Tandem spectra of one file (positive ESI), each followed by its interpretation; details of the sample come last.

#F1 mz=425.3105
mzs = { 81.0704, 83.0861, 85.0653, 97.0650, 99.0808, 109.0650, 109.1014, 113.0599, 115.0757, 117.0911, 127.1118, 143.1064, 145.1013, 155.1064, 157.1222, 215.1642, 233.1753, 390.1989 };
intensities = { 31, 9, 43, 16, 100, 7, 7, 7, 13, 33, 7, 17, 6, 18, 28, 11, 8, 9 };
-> Likely formula C21H44O8 ([M+H]+, ion C21H45O8+). RT = 7.2 min.
Peaks: 233.1753: C12H25O4+; 215.1642: C12H23O3+; 157.1222: C9H17O2+; 155.1064: C9H15O2+; 145.1013: C11H13+; 143.1064: C8H15O2+; 127.1118: C8H15O+; 117.0911: C6H13O2+; 115.0757: C6H11O2+; 113.0599: C6H9O2+; 109.1014: C8H13+; 109.0650: C7H9O+; 99.0808: C6H11O+; 97.0650: C6H9O+; 85.0653: C5H9O+; 83.0861: C6H11+; 81.0704: C6H9+

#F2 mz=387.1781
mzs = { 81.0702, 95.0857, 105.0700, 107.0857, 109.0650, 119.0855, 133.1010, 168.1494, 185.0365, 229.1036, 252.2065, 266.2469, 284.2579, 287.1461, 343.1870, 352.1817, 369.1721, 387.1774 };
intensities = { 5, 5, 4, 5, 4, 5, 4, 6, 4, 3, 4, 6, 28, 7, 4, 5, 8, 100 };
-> Ion formula probably C20H28NaO6+. A better scan would help confirm this. RT = 7.0 min

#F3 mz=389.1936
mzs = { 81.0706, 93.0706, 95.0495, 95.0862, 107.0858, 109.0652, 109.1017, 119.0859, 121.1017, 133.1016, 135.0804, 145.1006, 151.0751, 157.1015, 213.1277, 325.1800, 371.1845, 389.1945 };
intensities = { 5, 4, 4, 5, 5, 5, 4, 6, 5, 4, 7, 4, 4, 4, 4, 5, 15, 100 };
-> Ion formula probably C20H30NaO6+. RT = 7.3 min.
Peaks: 389.1945: C20H30NaO6+ (precursor); 371.1845: C20H28NaO5+ loss of H2O; 213.1277: C15H17O+; 157.1015: C12H13+; 151.0751: C9H11O2+; 145.1006: C11H13+; 135.0804: C9H11O+; 133.1016: C10H13+; 121.1017: C9H13+; 119.0859: C9H11+; 109.1017: C8H13+; 109.0652: C7H9O+; 107.0858: C8H11+; 95.0862: C7H11+; 95.0495: C6H7O+; 93.0706: C7H9+; 81.0706: C6H9+

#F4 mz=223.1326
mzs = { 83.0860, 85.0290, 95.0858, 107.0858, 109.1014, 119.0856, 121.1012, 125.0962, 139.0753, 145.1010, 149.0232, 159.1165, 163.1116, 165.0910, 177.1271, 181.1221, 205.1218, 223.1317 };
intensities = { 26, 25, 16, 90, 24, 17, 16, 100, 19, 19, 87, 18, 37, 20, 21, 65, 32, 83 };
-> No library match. No formula scored well. Mass differences fit H2O to 205.1218, C2H2O to 181.1221, CH2O2 to 177.1271, C2H4O2 to 163.1116. Small ions: 145.1010 C11H13+, 125.0962 C8H13O+, 121.1012 C9H13+, 119.0856 C9H11+, 109.1014 C8H13+, 107.0858 C8H11+, 95.0858 C7H11+, 85.0290 C4H5O2+, 83.0860 C6H11+. RT = 7.8 min

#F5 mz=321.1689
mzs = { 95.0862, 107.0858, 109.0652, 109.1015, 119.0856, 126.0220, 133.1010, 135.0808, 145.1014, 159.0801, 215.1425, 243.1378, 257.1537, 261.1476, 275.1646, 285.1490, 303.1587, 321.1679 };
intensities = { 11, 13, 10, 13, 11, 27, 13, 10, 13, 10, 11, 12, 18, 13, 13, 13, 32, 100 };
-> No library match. No formula scored well. Mass differences fit H2O to 303.1587, 2 H2O to 285.1490, CH2O2 to 275.1646, CH2O2 + H2O to 257.1537. Small ions: 145.1014 C11H13+, 135.0808 C9H11O+, 133.1010 C10H13+, 119.0856 C9H11+, 109.1015 C8H13+, 109.0652 C7H9O+, 107.0858 C8H11+, 95.0862 C7H11+. RT = 7.3 min

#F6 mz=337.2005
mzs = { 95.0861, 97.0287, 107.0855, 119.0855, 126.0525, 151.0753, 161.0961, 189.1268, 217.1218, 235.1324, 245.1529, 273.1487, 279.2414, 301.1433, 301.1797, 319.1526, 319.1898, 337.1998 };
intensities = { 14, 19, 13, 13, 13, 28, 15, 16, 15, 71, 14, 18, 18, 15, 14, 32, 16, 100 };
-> The ion is C19H29O5+. RT = 7.2 min.
Peaks: 337.1998: C19H29O5+ (precursor); 301.1797: C19H25O3+ loss of 2 H2O; 273.1487: C17H21O3+ loss of C2H8O2; 161.0961: C11H13O+; 151.0753: C9H11O2+; 119.0855: C9H11+; 107.0855: C8H11+; 97.0287: C5H5O2+; 95.0861: C7H11+

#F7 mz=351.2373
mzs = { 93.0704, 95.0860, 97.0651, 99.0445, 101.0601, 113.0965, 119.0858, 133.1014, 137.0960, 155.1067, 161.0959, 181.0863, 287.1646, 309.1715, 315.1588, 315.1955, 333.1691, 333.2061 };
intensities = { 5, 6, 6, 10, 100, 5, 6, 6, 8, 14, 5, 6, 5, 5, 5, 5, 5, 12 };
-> Ion formula probably C17H35O7+. This spectrum alone may not be enough to confirm it. RT = 7.1 min.
Peaks: 181.0863: C10H13O3+; 161.0959: C11H13O+; 155.1067: C9H15O2+; 137.0960: C9H13O+; 133.1014: C10H13+; 119.0858: C9H11+; 113.0965: C7H13O+; 101.0601: C5H9O2+; 99.0445: C5H7O2+; 97.0651: C6H9O+; 95.0860: C7H11+; 93.0704: C7H9+

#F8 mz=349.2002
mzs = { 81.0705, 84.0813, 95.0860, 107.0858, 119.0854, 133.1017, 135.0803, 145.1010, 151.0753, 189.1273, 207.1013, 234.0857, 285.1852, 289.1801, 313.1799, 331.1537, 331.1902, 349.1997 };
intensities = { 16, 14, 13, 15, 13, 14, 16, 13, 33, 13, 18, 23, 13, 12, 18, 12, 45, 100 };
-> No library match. No formula scored well. Mass differences fit H2O to 331.1902, 2 H2O to 313.1799, C2H4O2 to 289.1801, CH2O2 + H2O to 285.1852. Small ions: 135.0803 C9H11O+, 133.1017 C10H13+, 119.0854 C9H11+, 107.0858 C8H11+, 95.0860 C7H11+, 84.0813 C5H10N+, 81.0705 C6H9+. Often a marker: 84.0813 (lysine or pipecolate immonium); isomers are possible. RT = 7.6 min

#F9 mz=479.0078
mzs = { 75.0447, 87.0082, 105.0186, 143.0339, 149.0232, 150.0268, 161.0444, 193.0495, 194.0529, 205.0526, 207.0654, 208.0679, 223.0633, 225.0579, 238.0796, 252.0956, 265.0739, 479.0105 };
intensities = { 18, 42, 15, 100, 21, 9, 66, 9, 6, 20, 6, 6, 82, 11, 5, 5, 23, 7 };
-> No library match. Tentative formulas, best first: C19H16BrN2O8+, score 0.13. Small ions: 149.0232 C8H5O3+, 105.0186 C3H5O4+, 87.0082 C3H3O3+, 75.0447 C3H7O2+. Often a marker: 149.0232 (phthalate); isomers are possible. RT = 7.4 min

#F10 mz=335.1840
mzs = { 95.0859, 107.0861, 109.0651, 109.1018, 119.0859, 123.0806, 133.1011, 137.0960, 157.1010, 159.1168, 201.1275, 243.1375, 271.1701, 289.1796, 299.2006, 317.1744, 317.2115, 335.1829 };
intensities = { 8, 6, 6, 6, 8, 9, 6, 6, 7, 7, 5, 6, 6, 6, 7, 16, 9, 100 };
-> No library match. No formula scored well. Mass differences fit H2O to 317.1744, CH2O2 to 289.1796, CH2O2 + H2O to 271.1701. Small ions: 159.1168 C12H15+, 137.0960 C9H13O+, 133.1011 C10H13+, 123.0806 C8H11O+, 119.0859 C9H11+, 109.1018 C8H13+, 109.0651 C7H9O+, 107.0861 C8H11+, 95.0859 C7H11+. RT = 8.0 min

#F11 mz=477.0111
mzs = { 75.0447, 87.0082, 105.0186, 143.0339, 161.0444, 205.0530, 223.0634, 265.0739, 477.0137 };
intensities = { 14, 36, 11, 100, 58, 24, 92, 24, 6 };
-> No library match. Tentative formulas, best first: C12H17N2O14S2+, score 0.09. Small ions: 105.0186 C3H5O4+, 87.0082 C3H3O3+, 75.0447 C3H7O2+. RT = 7.4 min

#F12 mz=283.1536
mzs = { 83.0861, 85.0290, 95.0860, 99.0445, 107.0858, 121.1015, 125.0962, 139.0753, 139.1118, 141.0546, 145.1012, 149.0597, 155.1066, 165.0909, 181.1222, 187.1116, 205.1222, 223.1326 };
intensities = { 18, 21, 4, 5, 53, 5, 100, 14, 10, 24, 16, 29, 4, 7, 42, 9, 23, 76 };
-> Likely formula C15H22O5 ([M+H]+, ion C15H23O5+). RT = 7.9 min.
Peaks: 223.1326: C13H19O3+ loss of C2H4O2; 205.1222: C13H17O2+ loss of C2H6O3; 187.1116: C13H15O+ loss of C2H8O4; 181.1222: C11H17O2+; 165.0909: C10H13O2+; 155.1066: C9H15O2+; 149.0597: C9H9O2+; 145.1012: C11H13+; 141.0546: C7H9O3+; 139.1118: C9H15O+; 139.0753: C8H11O2+; 125.0962: C8H13O+; 121.1015: C9H13+; 107.0858: C8H11+; 99.0445: C5H7O2+; 95.0860: C7H11+; 85.0290: C4H5O2+; 83.0861: C6H11+

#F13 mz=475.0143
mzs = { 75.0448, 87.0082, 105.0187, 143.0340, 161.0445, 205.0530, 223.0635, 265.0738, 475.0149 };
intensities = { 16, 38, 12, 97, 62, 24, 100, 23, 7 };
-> Reads as metal adduct ion. RT = 7.4 min

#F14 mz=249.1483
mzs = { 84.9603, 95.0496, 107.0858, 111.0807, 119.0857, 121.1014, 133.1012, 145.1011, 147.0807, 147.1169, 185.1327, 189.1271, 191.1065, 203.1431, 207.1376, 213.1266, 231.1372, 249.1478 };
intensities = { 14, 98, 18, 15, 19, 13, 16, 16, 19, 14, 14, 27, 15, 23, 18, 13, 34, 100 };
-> Likely formula C15H20O3 ([M+H]+, ion C15H21O3+). RT = 7.5 min.
Peaks: 249.1478: C15H21O3+ (precursor); 207.1376: C13H19O2+ loss of C2H2O; 203.1431: C14H19O+ loss of CH2O2; 191.1065: C12H15O2+ loss of C3H6O; 189.1271: C13H17O+ loss of C2H4O2; 185.1327: C14H17+ loss of CH2O2 + H2O; 147.1169: C11H15+; 147.0807: C10H11O+; 145.1011: C11H13+; 133.1012: C10H13+; 121.1014: C9H13+; 119.0857: C9H11+; 111.0807: C7H11O+; 107.0858: C8H11+; 95.0496: C6H7O+

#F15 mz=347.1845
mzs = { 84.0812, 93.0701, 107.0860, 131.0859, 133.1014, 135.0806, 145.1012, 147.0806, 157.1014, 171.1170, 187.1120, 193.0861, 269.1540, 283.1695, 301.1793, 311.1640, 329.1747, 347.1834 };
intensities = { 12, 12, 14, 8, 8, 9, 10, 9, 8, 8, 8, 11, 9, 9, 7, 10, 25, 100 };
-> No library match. No formula scored well. Mass differences fit H2O to 329.1747, 2 H2O to 311.1640, CH2O2 to 301.1793, CH2O2 + H2O to 283.1695. Small ions: 171.1170 C13H15+, 157.1014 C12H13+, 145.1012 C11H13+, 135.0806 C9H11O+, 133.1014 C10H13+, 131.0859 C10H11+, 107.0860 C8H11+, 93.0701 C7H9+, 84.0812 C5H10N+. Often a marker: 84.0812 (lysine or pipecolate immonium); isomers are possible. RT = 7.8 min

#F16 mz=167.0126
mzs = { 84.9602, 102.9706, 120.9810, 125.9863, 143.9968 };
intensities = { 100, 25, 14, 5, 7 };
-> Reads as inorganic or metal-containing ion. RT = 7.1 min

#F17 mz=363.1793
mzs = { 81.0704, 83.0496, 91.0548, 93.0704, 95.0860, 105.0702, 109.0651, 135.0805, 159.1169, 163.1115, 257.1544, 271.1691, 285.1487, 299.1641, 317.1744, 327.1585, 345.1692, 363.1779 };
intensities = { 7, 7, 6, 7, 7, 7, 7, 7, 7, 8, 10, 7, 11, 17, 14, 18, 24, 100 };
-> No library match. No formula scored well. Mass differences fit H2O to 345.1692, 2 H2O to 327.1585, CH2O2 to 317.1744, CH2O2 + H2O to 299.1641. Small ions: 159.1169 C12H15+, 135.0805 C9H11O+, 109.0651 C7H9O+, 105.0702 C8H9+, 95.0860 C7H11+, 93.0704 C7H9+, 91.0548 C7H7+, 83.0496 C5H7O+, 81.0704 C6H9+. Often a marker: 91.0548 (benzyl or tropylium); isomers are possible. RT = 7.0 min

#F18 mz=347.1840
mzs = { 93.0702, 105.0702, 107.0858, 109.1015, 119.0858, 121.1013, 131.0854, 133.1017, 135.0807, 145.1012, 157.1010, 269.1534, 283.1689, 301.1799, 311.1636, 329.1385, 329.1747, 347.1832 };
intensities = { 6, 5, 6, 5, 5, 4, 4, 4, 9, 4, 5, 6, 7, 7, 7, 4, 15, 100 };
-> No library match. No formula scored well. Mass differences fit H2O to 329.1747, 2 H2O to 311.1636, CH2O2 to 301.1799, CH2O2 + H2O to 283.1689. Small ions: 145.1012 C11H13+, 135.0807 C9H11O+, 133.1017 C10H13+, 131.0854 C10H11+, 121.1013 C9H13+, 119.0858 C9H11+, 109.1015 C8H13+, 107.0858 C8H11+, 105.0702 C8H9+, 93.0702 C7H9+. RT = 7.1 min

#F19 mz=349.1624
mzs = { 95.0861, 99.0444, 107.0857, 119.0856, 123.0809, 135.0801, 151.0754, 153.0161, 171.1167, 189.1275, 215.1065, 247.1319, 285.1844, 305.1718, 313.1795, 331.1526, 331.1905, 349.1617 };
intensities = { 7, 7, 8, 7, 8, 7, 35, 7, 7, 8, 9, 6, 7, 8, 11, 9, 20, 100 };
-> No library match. No formula scored well. Mass differences fit H2O to 331.1526. Small ions: 171.1167 C13H15+, 123.0809 C8H11O+, 119.0856 C9H11+, 107.0857 C8H11+, 99.0444 C5H7O2+, 95.0861 C7H11+. RT = 7.9 min

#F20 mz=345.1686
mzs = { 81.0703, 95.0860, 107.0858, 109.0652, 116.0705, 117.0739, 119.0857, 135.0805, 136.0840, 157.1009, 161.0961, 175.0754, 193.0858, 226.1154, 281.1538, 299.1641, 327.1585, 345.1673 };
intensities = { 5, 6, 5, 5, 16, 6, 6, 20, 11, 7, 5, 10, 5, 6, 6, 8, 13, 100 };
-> Ion formula probably C18H26NaO5+. RT = 7.2 min.
Peaks: 345.1673: C18H26NaO5+ (precursor); 327.1585: C18H24NaO4+ loss of H2O; 193.0858: C11H13O3+; 175.0754: C11H11O2+; 161.0961: C11H13O+; 157.1009: C12H13+; 135.0805: C9H11O+; 119.0857: C9H11+; 109.0652: C7H9O+; 107.0858: C8H11+; 95.0860: C7H11+; 81.0703: C6H9+

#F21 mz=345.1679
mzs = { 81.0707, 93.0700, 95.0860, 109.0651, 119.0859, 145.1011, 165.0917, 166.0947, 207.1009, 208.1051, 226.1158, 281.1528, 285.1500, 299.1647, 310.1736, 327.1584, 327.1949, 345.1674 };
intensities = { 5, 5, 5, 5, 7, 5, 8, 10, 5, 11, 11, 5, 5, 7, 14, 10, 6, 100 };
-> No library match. No formula scored well. Mass differences fit H2O to 327.1584, CH2O2 to 299.1647, CH2O2 + H2O to 281.1528. Small ions: 165.0917 C10H13O2+, 145.1011 C11H13+, 119.0859 C9H11+, 109.0651 C7H9O+, 95.0860 C7H11+, 93.0700 C7H9+. RT = 7.7 min

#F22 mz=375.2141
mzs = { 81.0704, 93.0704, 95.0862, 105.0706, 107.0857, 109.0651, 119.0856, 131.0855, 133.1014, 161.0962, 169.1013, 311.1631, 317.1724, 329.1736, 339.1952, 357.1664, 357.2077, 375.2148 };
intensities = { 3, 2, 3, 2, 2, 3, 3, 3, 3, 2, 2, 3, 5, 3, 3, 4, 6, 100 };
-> Likely formula C20H32O5 ([M+Na]+, ion C20H32NaO5+). RT = 7.7 min.
Peaks: 375.2148: C20H32NaO5+ (precursor); 329.1736: C18H26NaO4+ loss of C2H6O; 317.1724: C17H26NaO4+ loss of C3H6O; 169.1013: C13H13+; 161.0962: C11H13O+; 133.1014: C10H13+; 131.0855: C10H11+; 119.0856: C9H11+; 109.0651: C7H9O+; 107.0857: C8H11+; 105.0706: C8H9+; 95.0862: C7H11+; 93.0704: C7H9+; 81.0704: C6H9+

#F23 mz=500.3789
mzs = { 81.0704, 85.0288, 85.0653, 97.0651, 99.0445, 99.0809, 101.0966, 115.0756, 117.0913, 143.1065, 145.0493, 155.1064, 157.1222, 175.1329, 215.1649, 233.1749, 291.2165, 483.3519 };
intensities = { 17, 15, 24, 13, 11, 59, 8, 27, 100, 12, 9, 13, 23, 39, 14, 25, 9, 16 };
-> [M+NH4]+ of C24H50O9; probably PPG (8), CC(O)COC(C)COC(C)COC(C)COC(C)COC(C)COC(C)COC(C)CO or a near isomer. RT = 7.9 min.
Candidates for C24H50O9 [M+NH4]+, with the chance of each: 43% PPG (8), CC(O)COC(C)COC(C)COC(C)COC(C)COC(C)COC(C)COC(C)CO; 57% none of these
Peaks: 233.1749: C12H25O4+; 215.1649: C12H23O3+; 175.1329: C9H19O3+; 157.1222: C9H17O2+; 155.1064: C9H15O2+; 145.0493: C6H9O4+; 143.1065: C8H15O2+; 117.0913: C6H13O2+; 115.0756: C6H11O2+; 101.0966: C6H13O+; 99.0809: C6H11O+; 99.0445: C5H7O2+; 97.0651: C6H9O+; 85.0653: C5H9O+; 85.0288: C4H5O2+; 81.0704: C6H9+

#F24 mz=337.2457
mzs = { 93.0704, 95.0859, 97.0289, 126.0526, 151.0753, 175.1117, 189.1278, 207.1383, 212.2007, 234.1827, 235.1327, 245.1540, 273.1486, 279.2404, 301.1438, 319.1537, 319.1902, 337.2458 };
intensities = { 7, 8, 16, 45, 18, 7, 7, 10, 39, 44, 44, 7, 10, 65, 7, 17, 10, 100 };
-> Ion formula probably C17H34N2NaO3+. RT = 7.1 min.
Candidates for C17H34N2O3 [M+Na]+, with the chance of each: 17% 2-[3-(decanoylamino)propyl-dimethylazaniumyl]acetate, CCCCCCCCCC(=O)NCCC[N+](C)(C)CC(=O)[O-]; 5% CCCCCCCCCCC(=O)NCCN(CC)CC(=O)O (in silico); 78% none of these
Peaks: 337.2458: C17H34N2NaO3+ (precursor); 279.2404: C15H32N2NaO+ loss of C2H2O2; 234.1827: C13H25NNaO+; 212.2007: C13H26NO+; 175.1117: C12H15O+; 151.0753: C9H11O2+; 126.0526: C4H9NNaO2+; 97.0289: C5H5O2+; 95.0859: C7H11+; 93.0704: C7H9+

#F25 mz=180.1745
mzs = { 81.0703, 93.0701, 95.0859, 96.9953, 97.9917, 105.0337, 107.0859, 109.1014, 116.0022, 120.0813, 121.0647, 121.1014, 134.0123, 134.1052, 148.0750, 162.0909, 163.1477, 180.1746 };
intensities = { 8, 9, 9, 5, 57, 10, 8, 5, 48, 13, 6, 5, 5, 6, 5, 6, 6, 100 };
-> Ion formula probably C12H22N+. Possibly formed in the source. RT = 7.3 min

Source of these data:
Source given for the study: environmental samples
MS platform: Q Exactive
Preparation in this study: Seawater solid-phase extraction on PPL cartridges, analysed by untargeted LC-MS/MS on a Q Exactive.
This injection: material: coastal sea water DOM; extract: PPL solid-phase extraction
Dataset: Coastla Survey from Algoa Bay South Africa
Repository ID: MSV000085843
